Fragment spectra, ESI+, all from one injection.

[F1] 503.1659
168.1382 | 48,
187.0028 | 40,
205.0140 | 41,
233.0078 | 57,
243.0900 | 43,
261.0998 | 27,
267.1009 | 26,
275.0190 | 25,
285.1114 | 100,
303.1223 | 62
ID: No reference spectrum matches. Ranked ion formulas (unconfirmed): C25H31N2O5S2+ 0.10. Low-mass fragments fit 168.1382 C10H18NO+. RT = 235 s

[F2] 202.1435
114.1277 | 100 (C7H16N+),
132.9694 | 7,
150.9800 | 3,
156.1383 | 12 (C9H18NO+),
160.1332 | 14 (C8H18NO2+)
ID: [M+H]+ of C10H19NO3, probably N-Acetylaminooctanoic acid, CCCCCCC(NC(C)=O)C(=O)O. Likely class: Carboxylic acids and derivatives. RT = 229 s.
Possible structures for C10H19NO3 [M+H]+ (probability): 73% N-Acetylaminooctanoic acid, CCCCCCC(NC(C)=O)C(=O)O; 27% something else

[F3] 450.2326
81.0699 | 42 (C6H9+),
95.0855 | 43 (C7H11+),
113.0960 | 53 (C7H13O+),
119.0855 | 38 (C9H11+),
135.1168 | 42 (C10H15+),
161.1322 | 42 (C12H17+),
203.1794 | 100 (C15H23+),
221.1543 | 37 (C14H21O2+),
221.1895 | 51 (C15H25O+),
239.1642 | 54 (C14H23O3+)
ID: Ion C20H36NO10+, likely [M+NH4]+ of C20H32O10; structure open. This scan alone may not settle the call. RT = 222 s

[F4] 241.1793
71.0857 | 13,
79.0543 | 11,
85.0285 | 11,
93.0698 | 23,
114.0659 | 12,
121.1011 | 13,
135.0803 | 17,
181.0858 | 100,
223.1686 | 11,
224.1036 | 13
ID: Ion formula C14H25O3+; adduct and structure open. Some main peaks are unassigned, so the spectrum may be mixed. RT = 226 s

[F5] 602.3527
126.0549 | 14,
133.1017 | 6 (C10H13+),
138.0545 | 49,
149.0770 | 5,
159.1169 | 7 (C12H15+),
186.0762 | 11 (C8H12NO4+),
204.0871 | 8 (C8H14NO5+),
355.2634 | 100,
373.2740 | 52 (C24H37O3+)
ID: Ion formula C30H52NO11+; adduct and structure open. Likely class: Steroids and steroid derivatives. RT = 234 s

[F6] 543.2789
141.0181 | 42 (C6H5O4+),
149.1324 | 10 (C11H17+),
159.0287 | 10 (C6H7O5+),
161.0960 | 14 (C11H13O+),
253.1946 | 33 (C19H25+),
271.2050 | 70 (C19H27O+),
283.2050 | 13 (C20H27O+),
295.2047 | 14 (C21H27O+),
313.2152 | 33 (C21H29O2+),
331.2261 | 100 (C21H31O3+)
ID: [M+H]+ of C27H42O11; a weak lead is Cortolone-3-glucuronide, CC12CC(OC3OC(C(=O)O)C(O)C(O)C3O)CCC1CCC1C2C(=O)CC2(C)C1CCC2(O)C(O)CO or something close to it. Likely class: Steroids and steroid derivatives. RT = 221 s.
Possible structures for C27H42O11 [M+H]+ (probability): 23% CC12CCC(OC3OC(C(=O)O)C(O)C(O)C3O)CC1CCC1C2C(=O)CC2(C)C1CCC2(O)C(O)CO; 13% Cortolone-3-glucuronide, CC12CC(OC3OC(C(=O)O)C(O)C(O)C3O)CCC1CCC1C2C(=O)CC2(C)C1CCC2(O)C(O)CO; 5% CC12CCC(O)CC1CCC1C2C(O)CC2(C)C1CCC2(O)C(=O)COC1OC(C(=O)O)C(O)C(O)C1O; 59% something else

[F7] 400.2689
60.0811 | 14 (C3H10N+),
93.0698 | 13 (C7H9+),
95.0854 | 13 (C7H11+),
97.0647 | 17 (C6H9O+),
105.0697 | 14 (C8H9+),
121.1010 | 29 (C9H13+),
133.1010 | 16 (C10H13+),
161.1323 | 71 (C12H17+),
197.1533 | 16 (C12H21O2+),
400.2690 | 100 (precursor)
ID: A weak lead: CAR 14:2;O2, C21H37NO6, [M+H]+. RT = 219 s

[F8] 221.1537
81.0701 | 29 (C6H9+),
89.9636 | 25,
105.0335 | 100 (C7H5O+),
119.0858 | 27 (C9H11+),
132.9696 | 40,
149.9959 | 37,
161.1326 | 42 (C12H17+),
181.0718 | 38,
193.0013 | 25,
194.0927 | 88
ID: Tentative composition C14H21O2+. RT = 213 s

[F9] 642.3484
76.0396 | 27 (C2H6NO2+),
158.0814 | 12 (C7H12NO3+),
159.1171 | 13 (C12H15+),
209.1327 | 26 (C16H17+),
227.1436 | 15 (C16H19O+),
319.2417 | 34 (C24H31+),
337.2524 | 57 (C24H33O+),
412.2849 | 100 (C26H38NO3+),
413.2873 | 14,
430.2953 | 26 (C26H40NO4+)
ID: [M+H]+ of C32H51NO12; a weak lead is CC(CCC(=O)NCC(=O)O)C1CCC2C3C(O)CC4CC(OC5OC(C(=O)O)C(O)C(O)C5O)CCC4(C)C3CC(O)C12C or something close to it. Likely class: Steroids and steroid derivatives. RT = 215 s.
Possible structures for C32H51NO12 [M+H]+ (probability): 19% CC(CCC(=O)NCC(=O)O)C1CCC2C3C(O)CC4CC(OC5OC(C(=O)O)C(O)C(O)C5O)CCC4(C)C3CC(O)C12C; 4% CC(CCC(=O)NCC(=O)O)C1CCC2C3CCC4CC(OC5OC(C(=O)O)C(O)C(O)C5O)CC(O)C4(C)C3CC(O)C12C; 3% CC(CCC(=O)NCC(=O)O)C1CCC2C3C(O)CC4CC(O)CCC4(C)C3CC(OC3OC(C(=O)O)C(O)C(O)C3O)C12C (in silico); 74% something else

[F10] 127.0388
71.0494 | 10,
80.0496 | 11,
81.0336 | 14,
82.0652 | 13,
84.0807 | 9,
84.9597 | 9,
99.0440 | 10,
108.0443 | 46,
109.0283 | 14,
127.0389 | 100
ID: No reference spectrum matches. No confident formula. Losses from the precursor: H2O to 109.0283, CO to 99.0440, CH2O2 to 81.0336. Low-mass fragments fit 109.0283 C6H5O2+, 99.0440 C5H7O2+, 81.0336 C5H5O+, 71.0494 C4H7O+. RT = 220 s

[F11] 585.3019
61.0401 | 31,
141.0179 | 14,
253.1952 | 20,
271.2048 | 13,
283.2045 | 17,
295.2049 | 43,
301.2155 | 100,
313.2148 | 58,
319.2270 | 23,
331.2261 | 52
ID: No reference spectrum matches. Ranked ion formulas (unconfirmed): C28H45N2O11+ 0.26. RT = 227 s

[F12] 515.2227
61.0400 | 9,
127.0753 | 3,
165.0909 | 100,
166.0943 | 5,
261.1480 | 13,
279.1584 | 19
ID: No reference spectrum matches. Ranked ion formulas (unconfirmed): C23H35N2O11+ 0.51. Assuming C23H35N2O11+: assigned ions: 279.1584 C16H23O4+, 261.1480 C16H21O3+, 165.0909 C10H13O2+. RT = 219 s

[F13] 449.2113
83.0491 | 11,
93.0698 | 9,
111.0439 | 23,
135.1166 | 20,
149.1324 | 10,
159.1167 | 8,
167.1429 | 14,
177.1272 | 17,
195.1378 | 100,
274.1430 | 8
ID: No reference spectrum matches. Ranked ion formulas (unconfirmed): C19H33N2O10+ 0.26. Low-mass fragments fit 167.1429 C11H19O+, 159.1167 C12H15+, 149.1324 C11H17+, 135.1166 C10H15+, 111.0439 C6H7O2+, 93.0698 C7H9+, 83.0491 C5H7O+. RT = 225 s

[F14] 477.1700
61.0400 | 73,
85.0285 | 29 (C4H5O2+),
105.0697 | 10 (C8H9+),
133.0645 | 23 (C9H9O+),
161.0595 | 100 (C10H9O2+),
193.0858 | 46 (C11H13O3+),
241.0886 | 45,
247.1685 | 9 (C16H23O2+),
301.1392 | 25,
302.2312 | 11
ID: Ion C22H30NaO10+, likely [M+Na]+ of C22H30O10; structure open. This scan alone may not settle the call. RT = 221 s

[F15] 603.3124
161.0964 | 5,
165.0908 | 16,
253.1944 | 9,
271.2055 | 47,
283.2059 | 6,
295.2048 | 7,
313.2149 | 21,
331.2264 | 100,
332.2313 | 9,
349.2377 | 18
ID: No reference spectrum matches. Ranked ion formulas (unconfirmed): C28H47N2O12+ 0.39. RT = 213 s

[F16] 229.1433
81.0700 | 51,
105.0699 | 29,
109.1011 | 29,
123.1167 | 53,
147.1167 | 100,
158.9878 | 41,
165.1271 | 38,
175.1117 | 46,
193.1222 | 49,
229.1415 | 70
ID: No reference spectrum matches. No confident formula. Losses from the precursor: 2 H2O to 193.1222, 3 H2O to 175.1117, CH2O2 + H2O to 165.1271. Low-mass fragments fit 123.1167 C9H15+, 109.1011 C8H13+, 81.0700 C6H9+. RT = 226 s

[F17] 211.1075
70.0654 | 24 (C4H8N+),
86.0600 | 15 (C4H8NO+),
98.0599 | 5 (C5H8NO+),
111.0440 | 1 (C6H7O2+),
114.0549 | 7 (C5H8NO2+),
151.1119 | 1,
164.0821 | 1,
168.9457 | 1,
194.0921 | 2,
211.1076 | 100 (precursor)
ID: [M+H]+ of C10H14N2O3; a weak lead is Cyclic-Pro-hyp, O=C1C2CC(O)CN2C(=O)C2CCCN12 or something close to it. Likely class: Carboxylic acids and derivatives. RT = 218 s.
Possible structures for C10H14N2O3 [M+H]+ (probability): 61% Cyclic-Pro-hyp, O=C1C2CC(O)CN2C(=O)C2CCCN12; 39% something else

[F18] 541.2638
149.1324 | 18 (C11H17+),
269.1895 | 15 (C19H25O+),
271.2054 | 10 (C19H27O+),
299.1999 | 14 (C20H27O2+),
311.1995 | 30 (C21H27O2+),
329.2107 | 85 (C21H29O3+),
330.2136 | 9,
347.2217 | 100 (C21H31O4+),
348.2251 | 11,
365.2322 | 10 (C21H33O5+)
ID: [M+H]+ of C27H40O11; a weak lead is CC12CCC(OC3OC(C(=O)O)C(O)C(O)C3O)CC1CCC1C2C(=O)CC2(C)C1CCC2(O)C(=O)CO or something close to it. Likely class: Steroids and steroid derivatives. RT = 231 s.
Possible structures for C27H40O11 [M+H]+ (probability): 33% CC12CCC(OC3OC(C(=O)O)C(O)C(O)C3O)CC1CCC1C2C(=O)CC2(C)C1CCC2(O)C(=O)CO; 23% CC12CCC(O)CC1CCC1C2C(=O)CC2(C)C1CCC2(O)C(=O)COC1OC(C(=O)O)C(O)C(O)C1O; 44% something else

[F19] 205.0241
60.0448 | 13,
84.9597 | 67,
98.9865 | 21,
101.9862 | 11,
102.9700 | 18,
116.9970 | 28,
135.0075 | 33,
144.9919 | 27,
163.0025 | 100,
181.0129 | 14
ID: Reads as calcium adduct ion (CaC3H9N4O4+). RT = 218 s

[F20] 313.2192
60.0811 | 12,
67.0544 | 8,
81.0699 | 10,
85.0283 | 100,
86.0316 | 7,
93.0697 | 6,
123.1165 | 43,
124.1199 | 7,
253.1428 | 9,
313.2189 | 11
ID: A weak lead: CAR 10:2, C17H29NO4, [M+H]+. What was isolated is the M+1 isotope of that ion. RT = 217 s

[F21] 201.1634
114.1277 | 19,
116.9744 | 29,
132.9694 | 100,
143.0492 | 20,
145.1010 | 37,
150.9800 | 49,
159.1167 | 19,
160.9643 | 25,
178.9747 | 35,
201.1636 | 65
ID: Ion formula C15H21+; adduct and structure open. Some main peaks are unassigned, so the spectrum may be mixed. RT = 238 s

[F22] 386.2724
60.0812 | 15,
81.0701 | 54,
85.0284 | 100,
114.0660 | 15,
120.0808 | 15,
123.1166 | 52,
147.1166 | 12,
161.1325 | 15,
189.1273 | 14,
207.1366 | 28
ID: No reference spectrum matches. Ranked ion formulas (unconfirmed): C21H40NO3S+ 0.57. If right, neutral C21H39NO3S, [M+H]+. Assuming C21H40NO3S+: assigned ions: 189.1273 C13H17O+, 161.1325 C12H17+, 147.1166 C11H15+, 123.1166 C9H15+, 120.0808 C8H10N+, 85.0284 C4H5O2+, 81.0701 C6H9+, 60.0812 C3H10N+. RT = 236 s

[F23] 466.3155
76.0394 | 44 (C2H6NO2+),
203.0699 | 47 (C12H11O3+),
204.0735 | 49,
209.1326 | 29 (C16H17+),
227.1432 | 26 (C16H19O+),
289.1622 | 64,
290.1678 | 31,
319.2415 | 49 (C24H31+),
337.2518 | 85 (C24H33O+),
412.2840 | 100 (C26H38NO3+)
ID: Likely glycocholic acid, CC(CCC(=O)NCC(=O)O)C1CCC2C3C(O)CC4CC(O)CCC4(C)C3CC(O)C12C or a close isomer (C26H43NO6, [M+H]+). RT = 224 s.
Possible structures for C26H43NO6 [M+H]+ (probability): 46% glycocholic acid, CC(CCC(=O)NCC(=O)O)C1CCC2C3C(O)CC4CC(O)CCC4(C)C3CC(O)C12C; 9% CC(CCC(=O)NCC(=O)O)C1CCC2C3(O)CCC4CC(O)CCC4(C)C3CC(O)C12C; 5% glycohyocholic acid, CC(CCC(=O)NCC(=O)O)C1CCC2C3C(O)C(O)C4CC(O)CCC4(C)C3CCC12C; 40% something else

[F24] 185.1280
84.9597 | 40,
98.0600 | 9 (C5H8NO+),
102.9701 | 11,
116.9971 | 11,
125.1072 | 25 (C7H13N2+),
126.0913 | 100 (C7H12NO+),
135.0076 | 17,
143.1178 | 13 (C7H15N2O+),
163.0026 | 22,
185.1287 | 18 (precursor)
ID: Ion C9H17N2O2+, likely [M+H]+ of C9H16N2O2; structure open. RT = 222 s.
Possible structures for C9H16N2O2 [M+H]+ (probability): 46% N-[3-(2-oxopyrrolidin-1-yl)propyl]acetamide, CC(=O)NCCCN1CCCC1=O; 54% something else

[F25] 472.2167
127.0752 | 3,
141.0181 | 7 (C6H5O4+),
165.0909 | 100 (C10H13O2+),
166.0942 | 5,
261.1480 | 14 (C16H21O3+),
279.1584 | 16 (C16H23O4+)
ID: Likely alpha-CEHC glucuronide, Cc1c(C)c2c(c(C)c1OC1OC(C(=O)O)C(O)C(O)C1O)CCC(C)(CCC(=O)O)O2 or a close isomer (C22H30O10, [M+NH4]+). Likely class: Organooxygen compounds. RT = 218 s.
Possible structures for C22H30O10 [M+NH4]+ (probability): 36% alpha-CEHC glucuronide, Cc1c(C)c2c(c(C)c1OC1OC(C(=O)O)C(O)C(O)C1O)CCC(C)(CCC(=O)O)O2; 64% something else

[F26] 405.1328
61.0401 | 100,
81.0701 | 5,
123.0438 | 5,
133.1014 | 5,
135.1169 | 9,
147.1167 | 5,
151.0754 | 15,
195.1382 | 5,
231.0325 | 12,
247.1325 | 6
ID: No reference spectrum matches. Ranked ion formulas (unconfirmed): C16H25N2O8S+ 0.28. Low-mass fragments fit 147.1167 C11H15+, 135.1169 C10H15+, 133.1014 C10H13+. RT = 213 s

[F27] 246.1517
81.0699 | 13 (C6H9+),
84.9597 | 18,
91.0541 | 21 (C7H7+),
107.0854 | 22 (C8H11+),
109.1011 | 100 (C8H13+),
133.1010 | 33 (C10H13+),
144.9920 | 27,
151.1116 | 17 (C10H15O+),
163.0025 | 78,
229.1253 | 32 (C12H21O2S+)
ID: Ion C12H24NO2S+, likely [M+NH4]+ of C12H20O2S; structure open. RT = 224 s

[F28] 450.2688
81.0700 | 59 (C6H9+),
95.0854 | 75 (C7H11+),
109.1011 | 61 (C8H13+),
119.0855 | 75 (C9H11+),
135.1167 | 70 (C10H15+),
137.1324 | 55 (C10H17+),
161.1324 | 57 (C12H17+),
203.1793 | 100 (C15H23+),
221.1897 | 59 (C15H25O+),
274.1432 | 52
ID: Ion C21H40NO9+, likely [M+NH4]+ of C21H36O9; structure open. RT = 220 s

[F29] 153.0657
61.0400 | 1,
77.0129 | 3 (C4HN2+),
86.0181 | 1,
89.0234 | 1,
108.0445 | 1 (C6H6NO+),
110.0600 | 4 (C6H8NO+),
122.0235 | 1 (C6H4NO2+),
126.0549 | 4 (C6H8NO2+),
136.0392 | 3 (C7H6NO2+),
153.0658 | 100 (precursor)
ID: [M+H]+ of C7H8N2O2, probably N1-Methyl-2-pyridone-5-carboxamide, Cn1cc(C(N)=O)ccc1=O. RT = 238 s.
Possible structures for C7H8N2O2 [M+H]+ (probability): 85% N1-Methyl-2-pyridone-5-carboxamide, Cn1cc(C(N)=O)ccc1=O; 15% something else

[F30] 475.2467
60.0812 | 16 (C3H10N+),
85.0284 | 100 (C4H5O2+),
122.0269 | 22 (C3H8NO2S+),
123.1166 | 11 (C9H15+),
130.0862 | 17 (C6H12NO2+),
151.1117 | 16 (C10H15O+),
164.0375 | 13 (C5H10NO3S+),
169.1223 | 14 (C10H17O2+),
253.1431 | 34 (C14H21O4+),
475.2469 | 65 (precursor)
ID: Ion C22H39N2O7S+, likely [M+H]+ of C22H38N2O7S; structure open. RT = 228 s.
Possible structures for C22H38N2O7S [M+H]+ (probability): 15% CCCCCC=CC(CC(=O)OC(CC(=O)[O-])C[N+](C)(C)C)SCC(NC(C)=O)C(=O)O (in silico); 85% something else

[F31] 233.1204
67.0545 | 16 (C5H7+),
81.0699 | 17 (C6H9+),
91.0541 | 10 (C7H7+),
93.0697 | 8 (C7H9+),
105.0699 | 15 (C8H9+),
107.0855 | 24 (C8H11+),
109.1011 | 100 (C8H13+),
123.1167 | 8 (C9H15+),
133.1011 | 53 (C10H13+),
151.1117 | 23 (C10H15O+)
ID: Tentative composition C11H21O3S+. The call may need more than this one scan. RT = 222 s

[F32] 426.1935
85.0283 | 20 (C4H5O2+),
114.0661 | 29,
141.0701 | 21 (C11H9+),
165.0909 | 100 (C10H13O2+),
203.1067 | 24 (C13H15O2+),
231.1741 | 23 (C16H23O+),
251.1643 | 10 (C15H23O3+),
283.1688 | 27 (C19H23O2+),
301.1787 | 29 (C19H25O3+),
346.2016 | 20 (C20H28NO4+)
ID: Ion C21H32NO6S+, likely [M+H]+ of C21H31NO6S; structure open. This scan alone may not settle the call. RT = 237 s

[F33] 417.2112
71.0857 | 8 (C5H11+),
81.0700 | 8 (C6H9+),
99.0803 | 10 (C6H11O+),
113.0959 | 13 (C7H13O+),
139.1115 | 15 (C9H15O+),
149.0233 | 100 (C8H5O3+),
150.0264 | 17,
205.1585 | 16 (C14H21O+),
223.0967 | 14 (C12H15O4+),
223.1693 | 27 (C14H23O2+)
ID: Tentative composition C20H33O9+. RT = 227 s

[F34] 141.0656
56.9652 | 7,
61.0400 | 17,
77.0129 | 14 (C4HN2+),
89.0183 | 30,
95.0603 | 18 (C5H7N2+),
98.0236 | 100 (C4H4NO2+),
107.0288 | 12,
116.9970 | 9,
135.0075 | 12,
141.0656 | 20 (precursor)
ID: Ion C6H9N2O2+, likely [M+H]+ of C6H8N2O2; structure open. RT = 234 s

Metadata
Source: Homo sapiens
Acquired on: Q Exactive
Preparation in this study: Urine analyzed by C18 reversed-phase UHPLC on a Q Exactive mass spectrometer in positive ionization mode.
Method: C18 RP-UHPLC positive mode, Q Exactive
Clinical group: type 1 diabetes
Material: urine
Project: SEED Grants - - Urine
Keywords: GNPS, Urine, SEED Grants, Metabolomics
